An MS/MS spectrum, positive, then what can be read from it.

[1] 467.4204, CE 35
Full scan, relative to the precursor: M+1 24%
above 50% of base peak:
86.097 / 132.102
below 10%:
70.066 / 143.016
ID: Tentative formulas, best first: C28H55N2O3+ 0.63. The first would be C28H54N2O3 as [M+H]+. Assuming C28H55N2O3+: main product ions: 132.102 C6H14NO2+, 86.097 C5H12N+, 70.066 C4H8N+. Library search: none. RT = 354 s

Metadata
Species: Bacteroides thetaiotaomicron
Acquired on: Thermo Q-Exactive HF
Material: microbial cells
Time: 24 h
Strain: ATCC 29148
Treatment: 13C-labelled inulin tracer
Method: HILIC-HRMS
Sample metadata: sample source: Bacteroides thetaiotaomicron cells
Dataset: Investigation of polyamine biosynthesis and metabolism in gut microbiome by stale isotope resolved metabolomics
